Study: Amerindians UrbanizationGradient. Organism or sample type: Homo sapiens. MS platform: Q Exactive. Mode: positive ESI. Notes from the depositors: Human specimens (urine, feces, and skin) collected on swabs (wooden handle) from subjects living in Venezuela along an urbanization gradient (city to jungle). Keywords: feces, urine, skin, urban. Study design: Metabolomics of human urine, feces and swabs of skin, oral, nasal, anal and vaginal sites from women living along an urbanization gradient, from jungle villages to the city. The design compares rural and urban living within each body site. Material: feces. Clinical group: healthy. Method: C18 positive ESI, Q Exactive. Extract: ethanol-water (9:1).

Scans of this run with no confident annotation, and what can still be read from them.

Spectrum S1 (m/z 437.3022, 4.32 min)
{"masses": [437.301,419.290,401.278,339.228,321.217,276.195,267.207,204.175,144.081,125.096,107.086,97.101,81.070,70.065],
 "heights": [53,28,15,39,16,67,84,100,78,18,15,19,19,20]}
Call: Ion formula probably C24H41N2O5+.

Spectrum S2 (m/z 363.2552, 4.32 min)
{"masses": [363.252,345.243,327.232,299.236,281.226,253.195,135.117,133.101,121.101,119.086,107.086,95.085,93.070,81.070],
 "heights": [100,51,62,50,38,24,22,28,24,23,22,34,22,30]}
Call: Ion formula probably C22H35O4+.

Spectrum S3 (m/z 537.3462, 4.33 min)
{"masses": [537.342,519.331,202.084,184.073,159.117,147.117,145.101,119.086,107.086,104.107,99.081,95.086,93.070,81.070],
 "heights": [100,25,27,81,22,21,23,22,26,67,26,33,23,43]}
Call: Low-mass fragments fit 107.086 C8H11+, 104.107 C5H14NO+, 99.081 C6H11O+, 95.086 C7H11+, 81.070 C6H9+. Commonly read as 104.107 (choline), though other structures fit. Candidate ion formulas, none certain: C28H49N4O4S+ 0.08.

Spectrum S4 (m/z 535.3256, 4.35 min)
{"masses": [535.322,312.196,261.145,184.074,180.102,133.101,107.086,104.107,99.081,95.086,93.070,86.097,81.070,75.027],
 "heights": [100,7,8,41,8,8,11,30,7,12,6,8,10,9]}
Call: Low-mass fragments fit 133.101 C10H13+, 107.086 C8H11+, 104.107 C5H14NO+, 95.086 C7H11+, 81.070 C6H9+. Commonly read as 104.107 (choline), though other structures fit.

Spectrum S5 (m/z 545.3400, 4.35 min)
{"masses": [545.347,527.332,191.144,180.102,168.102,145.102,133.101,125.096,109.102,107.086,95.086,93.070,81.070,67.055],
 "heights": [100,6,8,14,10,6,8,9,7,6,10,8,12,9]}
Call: Low-mass fragments fit 125.096 C8H13O+, 95.086 C7H11+, 93.070 C7H9+, 81.070 C6H9+, 67.055 C5H7+. Candidate ion formulas, none certain: C31H49N2O4S+ 0.43.

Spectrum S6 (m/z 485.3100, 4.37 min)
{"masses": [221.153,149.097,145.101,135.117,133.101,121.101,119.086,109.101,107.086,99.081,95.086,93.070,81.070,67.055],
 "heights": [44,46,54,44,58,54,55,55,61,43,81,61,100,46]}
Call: C26H45O8+; most likely C26H44O8 as [M+H]+. No structure assigned.

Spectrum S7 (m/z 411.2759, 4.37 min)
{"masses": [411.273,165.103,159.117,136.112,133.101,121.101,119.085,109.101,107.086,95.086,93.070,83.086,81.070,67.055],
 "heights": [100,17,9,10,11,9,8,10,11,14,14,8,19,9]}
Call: Ion formula probably C23H39O6+. This scan alone may not settle the call.

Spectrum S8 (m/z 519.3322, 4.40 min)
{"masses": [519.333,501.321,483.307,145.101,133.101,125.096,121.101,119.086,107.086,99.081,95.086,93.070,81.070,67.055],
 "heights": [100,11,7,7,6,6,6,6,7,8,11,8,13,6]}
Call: Neutral losses: H2O to 501.321. Ion formula probably C30H47O7+. This scan alone may not settle the call.
Possible structures for C30H46O7 [M+H]+ (probability): Cucurbitacin F, CC(C)(O)C=CC(=O)C(C)(O)C1C(O)CC2(C)C3CC=C4C(CC(O)C(O)C4(C)C)C3(C)C(=O)CC12C 30%; not listed 70%

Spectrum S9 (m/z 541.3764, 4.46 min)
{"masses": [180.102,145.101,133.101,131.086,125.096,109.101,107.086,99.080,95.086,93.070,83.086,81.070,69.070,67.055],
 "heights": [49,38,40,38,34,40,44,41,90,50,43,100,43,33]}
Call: Low-mass fragments fit 107.086 C8H11+, 95.086 C7H11+, 93.070 C7H9+, 83.086 C6H11+, 81.070 C6H9+.

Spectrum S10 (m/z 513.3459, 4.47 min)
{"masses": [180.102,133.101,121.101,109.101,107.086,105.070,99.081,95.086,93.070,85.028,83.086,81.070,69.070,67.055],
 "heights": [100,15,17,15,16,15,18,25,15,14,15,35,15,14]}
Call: Low-mass fragments fit 121.101 C9H13+, 107.086 C8H11+, 99.081 C6H11O+, 95.086 C7H11+, 81.070 C6H9+.

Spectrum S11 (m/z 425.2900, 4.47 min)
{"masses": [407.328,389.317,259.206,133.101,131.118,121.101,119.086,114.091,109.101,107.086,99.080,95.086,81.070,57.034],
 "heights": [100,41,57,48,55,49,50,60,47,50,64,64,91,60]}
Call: C24H41O6+; most likely C24H40O6 as [M+H]+. No structure assigned.
Possible structures for C24H40O6 [M+H]+ (probability): muqubilone, CC(=O)CCCC(C)(C)C(=O)CCC(C)=CCCC1(C)CCC(C(C)C(=O)O)OO1 23%; CCC1C(CCCCCCC2(C)CC(C)(CC(=O)O)OO2)C2C(O)C(O)C=C(C)C12 4%; not listed 73%

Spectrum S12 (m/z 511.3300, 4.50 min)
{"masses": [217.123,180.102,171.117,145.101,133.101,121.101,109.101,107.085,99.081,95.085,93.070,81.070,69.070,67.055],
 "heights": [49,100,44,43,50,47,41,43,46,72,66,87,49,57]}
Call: Low-mass fragments fit 133.101 C10H13+, 95.085 C7H11+, 93.070 C7H9+, 81.070 C6H9+, 67.055 C5H7+.

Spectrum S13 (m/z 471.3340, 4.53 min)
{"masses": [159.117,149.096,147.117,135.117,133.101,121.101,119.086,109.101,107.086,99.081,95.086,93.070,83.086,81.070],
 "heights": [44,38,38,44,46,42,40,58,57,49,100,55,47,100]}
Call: Low-mass fragments fit 109.101 C8H13+, 107.086 C8H11+, 95.086 C7H11+, 93.070 C7H9+, 81.070 C6H9+.

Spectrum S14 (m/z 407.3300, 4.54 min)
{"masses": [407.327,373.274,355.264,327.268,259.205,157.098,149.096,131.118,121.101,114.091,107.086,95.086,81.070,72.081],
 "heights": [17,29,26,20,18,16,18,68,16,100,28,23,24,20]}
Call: Low-mass fragments fit 131.118 C6H15N2O+, 114.091 C6H12NO+, 107.086 C8H11+, 95.086 C7H11+, 81.070 C6H9+.

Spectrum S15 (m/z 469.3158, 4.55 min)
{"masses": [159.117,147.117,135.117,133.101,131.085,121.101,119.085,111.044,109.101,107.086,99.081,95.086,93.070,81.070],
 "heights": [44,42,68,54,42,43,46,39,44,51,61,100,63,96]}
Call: Ion formula probably C26H45O7+. This ion alone may not settle the call.

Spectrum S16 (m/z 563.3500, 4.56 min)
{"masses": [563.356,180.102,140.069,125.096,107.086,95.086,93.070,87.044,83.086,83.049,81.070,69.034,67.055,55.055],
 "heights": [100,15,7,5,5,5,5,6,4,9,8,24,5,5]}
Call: Low-mass fragments fit 93.070 C7H9+, 87.044 C4H7O2+, 83.049 C5H7O+, 81.070 C6H9+, 69.034 C4H5O+. Candidate ion formulas, none certain: C31H51N2O5S+ 0.09.

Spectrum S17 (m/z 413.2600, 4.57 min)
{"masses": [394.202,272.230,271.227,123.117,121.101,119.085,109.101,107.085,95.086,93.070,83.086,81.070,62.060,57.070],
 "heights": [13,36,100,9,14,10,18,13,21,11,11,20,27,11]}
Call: Low-mass fragments fit 121.101 C9H13+, 109.101 C8H13+, 95.086 C7H11+, 81.070 C6H9+, 62.060 C2H8NO+.

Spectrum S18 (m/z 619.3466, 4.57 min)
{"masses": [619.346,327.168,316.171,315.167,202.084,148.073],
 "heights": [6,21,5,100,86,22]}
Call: Likely Stercobilinogen, CCC1C(=O)NC(Cc2[nH]c(Cc3[nH]c(CC4NC(=O)C(C)C4CC)c(C)c3CCC(=O)O)c(CCC(=O)O)c2C)C1C (C33H48N4O6, [M+Na]+).
Possible structures for C33H48N4O6 [M+Na]+ (probability): Stercobilinogen, CCC1C(=O)NC(Cc2[nH]c(Cc3[nH]c(CC4NC(=O)C(C)C4CC)c(C)c3CCC(=O)O)c(CCC(=O)O)c2C)C1C 77%; not listed 23%

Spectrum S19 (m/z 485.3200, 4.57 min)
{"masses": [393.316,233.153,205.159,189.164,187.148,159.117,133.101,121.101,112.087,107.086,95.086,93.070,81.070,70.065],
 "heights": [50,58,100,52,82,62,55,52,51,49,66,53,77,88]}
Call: Low-mass fragments fit 159.117 C12H15+, 133.101 C10H13+, 95.086 C7H11+, 81.070 C6H9+, 70.065 C4H8N+. Commonly read as 70.065 (proline immonium), though other structures fit. Candidate ion formulas, none certain: C25H45N2O7+ 0.09.

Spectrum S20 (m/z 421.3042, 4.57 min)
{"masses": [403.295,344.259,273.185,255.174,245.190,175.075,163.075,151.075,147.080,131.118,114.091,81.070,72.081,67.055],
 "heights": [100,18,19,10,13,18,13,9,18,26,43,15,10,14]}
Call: Neutral losses: H2O to 403.295. C24H41N2O4+; most likely C24H40N2O4 as [M+H]+. No structure assigned.

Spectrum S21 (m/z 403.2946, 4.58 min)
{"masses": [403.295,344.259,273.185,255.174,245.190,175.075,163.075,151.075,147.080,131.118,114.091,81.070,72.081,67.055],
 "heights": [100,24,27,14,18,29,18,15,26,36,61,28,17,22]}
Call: Ion formula probably C24H39N2O3+.

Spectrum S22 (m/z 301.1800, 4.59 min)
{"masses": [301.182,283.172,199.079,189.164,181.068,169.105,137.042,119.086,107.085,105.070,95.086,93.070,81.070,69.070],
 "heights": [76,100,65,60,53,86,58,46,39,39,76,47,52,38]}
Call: Low-mass fragments fit 119.086 C9H11+, 105.070 C8H9+, 95.086 C7H11+, 93.070 C7H9+, 81.070 C6H9+.

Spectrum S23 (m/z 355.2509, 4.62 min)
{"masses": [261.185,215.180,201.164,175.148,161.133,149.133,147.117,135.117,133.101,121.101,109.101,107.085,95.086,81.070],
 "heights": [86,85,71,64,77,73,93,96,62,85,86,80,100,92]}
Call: Low-mass fragments fit 147.117 C11H15+, 135.117 C10H15+, 109.101 C8H13+, 95.086 C7H11+, 81.070 C6H9+. Candidate ion formulas, none certain: C19H36N2O2P+ 0.48.

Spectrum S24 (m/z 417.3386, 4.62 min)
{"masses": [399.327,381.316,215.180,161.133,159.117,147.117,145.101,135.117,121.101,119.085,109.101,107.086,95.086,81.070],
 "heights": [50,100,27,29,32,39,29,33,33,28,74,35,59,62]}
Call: Neutral losses: H2O to 399.327. C27H45O3+; most likely C27H48O5 as [M+H-2H2O]+. No structure assigned. Class: Steroids and steroid derivatives.
Possible structures for C27H48O5 [M+H-2H2O]+ (probability): CC(CO)CC(O)CC(C)C1CCC2C3C(O)CC4CC(O)CCC4(C)C3CC(O)C12C 6%; Latimerol, CC(CCCC(CO)CO)C1CCC2C3C(O)CC4CC(O)CCC4(C)C3CC(O)C12C 5%; 5beta-Bufol, CC(CCCC(C)(O)CO)C1CCC2C3C(O)CC4CC(O)CCC4(C)C3CC(O)C12C 4%; not listed 85%

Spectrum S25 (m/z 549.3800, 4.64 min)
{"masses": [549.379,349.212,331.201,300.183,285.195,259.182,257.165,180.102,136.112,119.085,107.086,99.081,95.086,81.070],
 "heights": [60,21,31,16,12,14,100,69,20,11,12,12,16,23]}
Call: Ion formula probably C32H53O7+. This ion alone may not settle the call. Much of the strong signal is not assigned to this ion.

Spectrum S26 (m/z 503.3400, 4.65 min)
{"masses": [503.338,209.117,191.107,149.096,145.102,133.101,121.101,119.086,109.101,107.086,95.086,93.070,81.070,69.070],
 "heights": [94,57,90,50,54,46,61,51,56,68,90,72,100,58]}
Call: Low-mass fragments fit 121.101 C9H13+, 107.086 C8H11+, 95.086 C7H11+, 93.070 C7H9+, 81.070 C6H9+.

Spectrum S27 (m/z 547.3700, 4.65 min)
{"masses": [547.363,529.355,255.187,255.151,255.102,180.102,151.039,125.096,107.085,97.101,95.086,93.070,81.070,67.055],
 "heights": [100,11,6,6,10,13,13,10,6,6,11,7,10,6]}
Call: Low-mass fragments fit 125.096 C8H13O+, 97.101 C7H13+, 95.086 C7H11+, 93.070 C7H9+, 81.070 C6H9+.

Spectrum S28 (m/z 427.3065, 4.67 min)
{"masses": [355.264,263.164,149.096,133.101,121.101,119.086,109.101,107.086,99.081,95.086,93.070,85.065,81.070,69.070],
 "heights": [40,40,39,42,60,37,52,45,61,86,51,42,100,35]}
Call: C24H43O6+; most likely C24H42O6 as [M+H]+. No structure assigned.

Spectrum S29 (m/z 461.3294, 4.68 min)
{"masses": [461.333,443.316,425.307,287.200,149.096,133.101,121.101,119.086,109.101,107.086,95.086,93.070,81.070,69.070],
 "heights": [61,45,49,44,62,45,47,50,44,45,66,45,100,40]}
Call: Neutral losses: 2 H2O to 425.307. Low-mass fragments fit 149.096 C10H13O+, 121.101 C9H13+, 119.086 C9H11+, 95.086 C7H11+, 81.070 C6H9+. Candidate ion formulas, none certain: C25H49O5S+ 0.60. Top candidate: [M+H]+ of C25H48O5S.
